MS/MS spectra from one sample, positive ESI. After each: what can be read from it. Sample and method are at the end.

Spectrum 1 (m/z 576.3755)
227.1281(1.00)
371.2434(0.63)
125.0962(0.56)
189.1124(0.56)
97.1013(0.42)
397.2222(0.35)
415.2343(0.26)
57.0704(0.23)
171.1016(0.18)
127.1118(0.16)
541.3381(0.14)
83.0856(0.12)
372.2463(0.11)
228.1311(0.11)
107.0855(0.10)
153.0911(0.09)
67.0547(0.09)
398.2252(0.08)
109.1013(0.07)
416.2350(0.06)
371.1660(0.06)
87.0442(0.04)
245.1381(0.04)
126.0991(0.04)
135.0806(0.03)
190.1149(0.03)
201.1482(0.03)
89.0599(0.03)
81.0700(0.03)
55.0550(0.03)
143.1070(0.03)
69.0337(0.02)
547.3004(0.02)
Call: Mass differences fit H2O + NH3 to 541.3381. Best ion formula, uncertain: C29H54NO10+. Observed at 264 s.

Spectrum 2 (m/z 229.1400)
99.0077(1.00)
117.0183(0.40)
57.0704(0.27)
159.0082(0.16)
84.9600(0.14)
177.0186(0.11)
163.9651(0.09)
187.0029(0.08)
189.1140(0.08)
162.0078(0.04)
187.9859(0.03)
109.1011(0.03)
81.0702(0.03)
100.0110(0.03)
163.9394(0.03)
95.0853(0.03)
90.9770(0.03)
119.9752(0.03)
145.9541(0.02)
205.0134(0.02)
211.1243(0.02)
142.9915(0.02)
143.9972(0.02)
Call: Small ions: 57.0704 C4H9+. Formula: undetermined. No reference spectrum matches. Observed at 242 s.

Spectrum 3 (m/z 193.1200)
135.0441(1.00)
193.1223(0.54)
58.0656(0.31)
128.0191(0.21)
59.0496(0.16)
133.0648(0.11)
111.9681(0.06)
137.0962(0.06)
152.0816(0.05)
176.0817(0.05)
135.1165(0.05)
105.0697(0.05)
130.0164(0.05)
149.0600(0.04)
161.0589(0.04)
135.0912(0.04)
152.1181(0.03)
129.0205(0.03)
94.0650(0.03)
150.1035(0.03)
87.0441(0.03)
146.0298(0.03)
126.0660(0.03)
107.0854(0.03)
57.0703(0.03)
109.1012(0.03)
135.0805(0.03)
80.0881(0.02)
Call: Small ions: 152.0816 C7H10N3O+, 59.0496 C3H7O+, 58.0656 C3H8N+. Formula: undetermined. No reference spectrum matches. Observed at 244 s.

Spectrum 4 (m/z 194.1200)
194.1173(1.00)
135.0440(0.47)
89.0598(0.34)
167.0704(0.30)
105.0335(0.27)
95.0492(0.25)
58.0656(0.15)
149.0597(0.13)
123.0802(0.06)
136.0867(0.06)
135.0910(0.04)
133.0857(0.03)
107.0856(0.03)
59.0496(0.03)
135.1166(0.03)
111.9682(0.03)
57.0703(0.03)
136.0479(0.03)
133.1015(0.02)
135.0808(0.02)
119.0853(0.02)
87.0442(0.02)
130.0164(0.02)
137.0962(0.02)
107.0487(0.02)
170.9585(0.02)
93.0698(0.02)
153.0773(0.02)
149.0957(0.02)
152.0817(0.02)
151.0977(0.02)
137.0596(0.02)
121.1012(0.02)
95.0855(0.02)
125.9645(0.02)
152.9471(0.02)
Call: Assigned ions: 149.0597 C9H9O2+, 135.0440 C8H7O2+, 123.0802 C8H11O+, 105.0335 C7H5O+, 95.0492 C6H7O+, 58.0656 C3H8N+. Ion C11H16NO2+, likely [M+H]+ of C11H15NO2; structure open. Observed at 241 s.

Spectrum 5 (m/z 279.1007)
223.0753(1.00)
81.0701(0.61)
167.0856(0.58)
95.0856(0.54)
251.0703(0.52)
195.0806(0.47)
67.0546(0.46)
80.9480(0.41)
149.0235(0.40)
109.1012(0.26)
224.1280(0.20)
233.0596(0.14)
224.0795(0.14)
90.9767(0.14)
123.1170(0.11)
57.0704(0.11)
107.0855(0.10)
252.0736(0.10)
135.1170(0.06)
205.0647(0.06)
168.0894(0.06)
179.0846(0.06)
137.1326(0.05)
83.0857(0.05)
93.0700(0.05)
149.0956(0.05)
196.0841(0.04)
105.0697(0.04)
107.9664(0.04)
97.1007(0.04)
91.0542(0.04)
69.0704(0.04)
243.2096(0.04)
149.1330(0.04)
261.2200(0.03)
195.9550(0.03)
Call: Mass differences fit C2H4 to 251.0703, C2H6O to 233.0596. Ion C18H15O3+, likely [M+H]+ of C18H14O3; structure open. Observed at 248 s.
Structure candidates for C18H14O3 [M+H]+, most likely first: 2-ethoxy-3-phenylnaphthalene-1,4-dione, CCOC1=C(c2ccccc2)C(=O)c2ccccc2C1=O (0.35); 2-ethoxy-6-phenylnaphthalene-1,4-dione, CCOC1=CC(=O)c2cc(-c3ccccc3)ccc2C1=O (0.05); something else (0.60)

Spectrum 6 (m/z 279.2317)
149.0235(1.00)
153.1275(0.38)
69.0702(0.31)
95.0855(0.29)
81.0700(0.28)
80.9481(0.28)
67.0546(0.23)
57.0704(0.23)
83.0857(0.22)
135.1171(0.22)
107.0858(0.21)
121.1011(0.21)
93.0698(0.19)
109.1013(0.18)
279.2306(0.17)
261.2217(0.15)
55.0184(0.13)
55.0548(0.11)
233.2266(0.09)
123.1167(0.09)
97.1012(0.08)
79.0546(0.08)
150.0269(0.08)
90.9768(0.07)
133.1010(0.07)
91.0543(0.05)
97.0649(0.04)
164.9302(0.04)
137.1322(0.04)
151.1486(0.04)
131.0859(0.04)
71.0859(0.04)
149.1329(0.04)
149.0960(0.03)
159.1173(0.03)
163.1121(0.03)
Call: Mass differences fit H2O to 261.2217. Composition C18H31O2+; not identified further. Likely class: Fatty Acyls. Observed at 271 s.

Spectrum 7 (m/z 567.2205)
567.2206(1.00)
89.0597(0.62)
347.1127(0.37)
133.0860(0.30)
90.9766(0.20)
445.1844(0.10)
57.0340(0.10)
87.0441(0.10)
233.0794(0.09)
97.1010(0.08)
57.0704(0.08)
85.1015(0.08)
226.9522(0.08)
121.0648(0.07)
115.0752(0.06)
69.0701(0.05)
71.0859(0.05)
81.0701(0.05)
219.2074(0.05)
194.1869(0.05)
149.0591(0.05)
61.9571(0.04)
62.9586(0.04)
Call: Ion C29H36NaO10+, likely [M+Na]+ of C29H36O10; structure open. Observed at 266 s.
Structure candidates for C29H36O10 [M+Na]+, most likely first: 10-Deacetylbaccatin III, CC(=O)OC12COC1CC(O)C1(C)C(=O)C(O)C3=C(C)C(O)CC(O)(C(OC(=O)c4ccccc4)C21)C3(C)C (0.22); C=C(C)C12OC3(C)OC1C1C(O)C(C)(O)C(O)C4(O)C(O)C(C)=CC4C1(O3)C(C)C2OC(=O)c1ccccc1 (0.07); something else (0.71)

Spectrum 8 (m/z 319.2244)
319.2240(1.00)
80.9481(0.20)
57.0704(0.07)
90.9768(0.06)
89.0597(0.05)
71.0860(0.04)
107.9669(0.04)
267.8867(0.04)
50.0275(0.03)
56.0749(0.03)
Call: Composition C18H32NaO3+; not identified further. This ion alone may not settle the call. Observed at 271 s.

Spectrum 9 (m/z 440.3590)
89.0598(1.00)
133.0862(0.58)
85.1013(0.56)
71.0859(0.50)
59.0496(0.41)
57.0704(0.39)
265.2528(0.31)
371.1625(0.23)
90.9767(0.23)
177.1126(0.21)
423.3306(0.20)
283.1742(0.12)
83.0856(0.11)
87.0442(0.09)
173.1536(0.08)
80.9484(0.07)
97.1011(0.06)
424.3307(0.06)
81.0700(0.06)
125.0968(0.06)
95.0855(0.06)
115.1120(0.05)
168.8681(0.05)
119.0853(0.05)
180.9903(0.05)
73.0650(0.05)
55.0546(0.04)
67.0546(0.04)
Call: Peaks explained: 133.0862 C6H13O3+, 89.0598 C4H9O2+, 85.1013 C6H13+. Tentatively CCCCCCCCCCOCCOCCOCCOCCOCCOCCO or a related isomer (C22H46O7, [M+NH4]+). Likely class: Organooxygen compounds. Observed at 241 s.
Structure candidates for C22H46O7 [M+NH4]+, most likely first: CCCCCCCCCCOCCOCCOCCOCCOCCOCCO (0.59); CC(C)CCCCCCCOCCOCCOCCOCCOCCOCCO (0.06); something else (0.35)

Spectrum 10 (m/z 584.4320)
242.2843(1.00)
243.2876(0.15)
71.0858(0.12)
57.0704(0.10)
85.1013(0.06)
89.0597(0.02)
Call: Small ions: 85.1013 C6H13+, 71.0858 C5H11+, 57.0704 C4H9+. Ranked ion formulas (unconfirmed): C36H58NO5+ (84% of fragment height). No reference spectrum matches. Observed at 258 s.

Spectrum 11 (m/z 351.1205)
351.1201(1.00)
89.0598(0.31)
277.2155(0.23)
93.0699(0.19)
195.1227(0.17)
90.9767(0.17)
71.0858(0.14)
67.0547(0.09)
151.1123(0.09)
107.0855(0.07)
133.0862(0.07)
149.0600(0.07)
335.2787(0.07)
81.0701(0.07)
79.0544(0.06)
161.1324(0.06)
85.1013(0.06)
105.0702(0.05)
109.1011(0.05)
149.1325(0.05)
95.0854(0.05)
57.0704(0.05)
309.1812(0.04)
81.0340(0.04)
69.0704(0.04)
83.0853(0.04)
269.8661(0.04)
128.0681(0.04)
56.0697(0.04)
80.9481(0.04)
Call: Tentatively 2-(2-benzoyloxyethoxy)ethyl 4-methylbenzoate, Cc1ccc(C(=O)OCCOCCOC(=O)c2ccccc2)cc1 (C19H20O5, [M+Na]+). Likely class: Benzene and substituted derivatives. This ion alone may not settle the call. Observed at 245 s.

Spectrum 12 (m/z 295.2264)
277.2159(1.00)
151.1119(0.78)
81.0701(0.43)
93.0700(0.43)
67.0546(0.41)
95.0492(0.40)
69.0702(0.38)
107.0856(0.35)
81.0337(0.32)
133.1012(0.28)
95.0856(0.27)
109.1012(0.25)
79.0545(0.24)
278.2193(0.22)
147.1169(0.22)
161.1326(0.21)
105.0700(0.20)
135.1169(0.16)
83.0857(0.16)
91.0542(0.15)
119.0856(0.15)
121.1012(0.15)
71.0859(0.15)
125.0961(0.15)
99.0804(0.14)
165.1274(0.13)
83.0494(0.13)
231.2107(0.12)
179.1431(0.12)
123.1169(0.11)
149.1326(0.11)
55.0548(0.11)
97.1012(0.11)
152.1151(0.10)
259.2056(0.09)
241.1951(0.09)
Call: Mass differences fit H2O to 277.2159, CH2O2 + H2O to 231.2107. A weak lead: FA 18:3;O, C18H30O3, [M+H]+. Observed at 258 s.

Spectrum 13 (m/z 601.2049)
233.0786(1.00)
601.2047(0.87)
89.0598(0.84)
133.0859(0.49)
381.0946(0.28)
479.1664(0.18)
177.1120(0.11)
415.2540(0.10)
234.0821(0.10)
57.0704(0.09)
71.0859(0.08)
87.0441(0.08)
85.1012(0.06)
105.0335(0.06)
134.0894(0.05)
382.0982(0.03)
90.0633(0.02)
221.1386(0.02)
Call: Ion C32H34NaO10+, likely [M+Na]+ of C32H34O10; structure open. This ion alone may not settle the call. Observed at 272 s.

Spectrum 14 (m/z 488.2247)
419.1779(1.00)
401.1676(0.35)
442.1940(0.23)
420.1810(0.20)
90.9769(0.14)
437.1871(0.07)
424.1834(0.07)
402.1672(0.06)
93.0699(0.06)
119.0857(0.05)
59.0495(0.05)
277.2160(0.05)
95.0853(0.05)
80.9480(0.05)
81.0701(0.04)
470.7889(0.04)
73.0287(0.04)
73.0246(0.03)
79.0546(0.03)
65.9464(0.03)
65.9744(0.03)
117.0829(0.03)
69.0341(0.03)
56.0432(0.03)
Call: Small ions: 119.0857 C9H11+, 93.0699 C7H9+. Formula: undetermined. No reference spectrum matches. Observed at 245 s.

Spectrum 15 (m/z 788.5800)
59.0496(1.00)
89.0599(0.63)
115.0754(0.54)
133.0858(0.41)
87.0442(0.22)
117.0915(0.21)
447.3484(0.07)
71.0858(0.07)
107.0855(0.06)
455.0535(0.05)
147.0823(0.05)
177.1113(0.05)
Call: Small ions: 117.0915 C6H13O2+, 89.0599 C4H9O2+, 87.0442 C4H7O2+, 71.0858 C5H11+, 59.0496 C3H7O+. Often a marker: 89.0599 (polyethylene glycol unit); isomers are possible. Formula: undetermined. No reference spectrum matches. Observed at 252 s.

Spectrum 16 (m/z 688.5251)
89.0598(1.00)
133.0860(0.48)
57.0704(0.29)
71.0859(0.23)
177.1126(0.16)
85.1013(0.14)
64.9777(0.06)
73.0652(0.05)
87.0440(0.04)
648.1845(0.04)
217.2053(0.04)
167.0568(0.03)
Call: Fragment formulas: 133.0860 C6H13O3+, 89.0598 C4H9O2+. Tentatively CCCCCCCCCCCCOCCOCCOCCOCCOCCOCCOCCOCCOCCOCCOCCO or a related isomer (C34H70O12, [M+NH4]+). Likely class: Organooxygen compounds. Observed at 275 s.
Structure candidates for C34H70O12 [M+NH4]+, most likely first: CCCCCCCCCCCCOCCOCCOCCOCCOCCOCCOCCOCCOCCOCCOCCO (0.57); something else (0.43)

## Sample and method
Instrument: Q Exactive
Study design: Untargeted metabolomics of samples from infants, covering stool, oral, arm skin swabs and colostrum collected over the first days to two weeks of life. The design allows comparison of body sites and of collection days, with solvent blanks and standard mixes as controls.
Method: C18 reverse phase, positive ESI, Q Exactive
Run type: blank
Tags: SEED, untargeted metabolomics, fecal
